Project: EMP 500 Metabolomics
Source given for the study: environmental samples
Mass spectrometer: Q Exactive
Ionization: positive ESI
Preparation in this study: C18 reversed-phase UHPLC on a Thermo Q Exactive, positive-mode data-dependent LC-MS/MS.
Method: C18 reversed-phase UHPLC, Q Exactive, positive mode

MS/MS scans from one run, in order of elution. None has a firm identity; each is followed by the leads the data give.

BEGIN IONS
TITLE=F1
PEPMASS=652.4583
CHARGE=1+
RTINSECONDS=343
109.1013 38 C8H13+
133.1013 37
173.1327 78 C13H17+
211.1483 27 C16H19+
253.1950 60 C19H25+
255.2107 47 C19H27+
271.2055 100 C19H27O+
299.1998 69 C20H27O2+
301.2155 89 C20H29O2+
317.2110 65 C20H29O3+
END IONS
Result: Likely formula C40H58O6 ([M+NH4]+, ion C40H62NO6+).

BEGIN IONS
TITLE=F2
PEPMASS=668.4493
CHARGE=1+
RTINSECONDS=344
109.1013 27 C8H13+
133.1013 25
159.1170 24
173.1326 37 C13H17+
211.1486 37 C16H19+
253.1951 100 C19H25+
271.2055 38 C19H27O+
299.2001 71 C20H27O2+
317.2107 46 C20H29O3+
444.3559 61
END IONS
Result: Ion formula probably C40H62NO7+.

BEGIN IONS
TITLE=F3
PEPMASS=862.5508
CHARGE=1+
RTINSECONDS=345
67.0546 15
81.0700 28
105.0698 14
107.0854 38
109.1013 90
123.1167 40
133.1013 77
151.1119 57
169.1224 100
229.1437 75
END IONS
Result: Fragments with one fitting formula: 151.1119 C10H15O+, 123.1167 C9H15+, 109.1013 C8H13+, 107.0854 C8H11+, 105.0698 C8H9+, 81.0700 C6H9+, 67.0546 C5H7+.

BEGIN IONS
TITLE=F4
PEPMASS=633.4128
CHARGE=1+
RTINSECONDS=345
81.0701 49 C6H9+
95.0855 64 C7H11+
109.1012 61 C8H13+
173.1326 100 C13H17+
253.1955 89 C19H25+
271.2060 52 C19H27O+
299.2006 77 C20H27O2+
315.1958 65 C20H27O3+
317.2104 61 C20H29O3+
333.2051 49 C20H29O4+
END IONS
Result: Ion formula probably C40H57O6+.

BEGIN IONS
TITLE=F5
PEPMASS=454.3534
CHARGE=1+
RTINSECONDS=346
83.0857 60 C6H11+
85.1013 50 C6H13+
95.0856 71 C7H11+
107.0855 74 C8H11+
109.1012 76 C8H13+
135.1169 56 C10H15+
255.2103 55
408.3463 77 C25H46NO3+ (loss of CH2O2)
436.3422 100 C26H46NO4+ (loss of H2O)
454.3514 62 C26H48NO5+ (precursor)
END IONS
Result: Ion formula probably C26H48NO5+.

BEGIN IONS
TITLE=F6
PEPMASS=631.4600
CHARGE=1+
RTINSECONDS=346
81.0700 45 C6H9+
95.0856 54 C7H11+
107.0855 42 C8H11+
109.1013 53 C8H13+
173.1328 64 C13H17+
187.1119 100 C13H15O+
253.1956 69 C19H25+
271.2057 68 C19H27O+
299.2000 44 C20H27O2+
315.1952 90 C20H27O3+
END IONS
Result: Likely formula C38H62O7 ([M+H]+, ion C38H63O7+). This scan alone may not settle the call.

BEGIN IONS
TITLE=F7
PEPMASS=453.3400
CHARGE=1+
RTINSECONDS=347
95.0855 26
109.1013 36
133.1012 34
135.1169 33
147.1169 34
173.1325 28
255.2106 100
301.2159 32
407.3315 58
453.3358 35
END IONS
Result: Fragments with one fitting formula: 173.1325 C13H17+, 135.1169 C10H15+, 109.1013 C8H13+, 95.0855 C7H11+.

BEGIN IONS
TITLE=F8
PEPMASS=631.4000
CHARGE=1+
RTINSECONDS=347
95.0856 28 C7H11+
109.1012 43 C8H13+
147.1169 28
173.1332 63 C13H17+
187.1118 100 C13H15O+
253.1951 69 C19H25+
255.2104 39 C19H27+
271.2053 83 C19H27O+
299.1996 40 C20H27O2+
315.1951 100 C20H27O3+
END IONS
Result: Ion formula probably C40H55O6+. This ion alone may not settle the call.
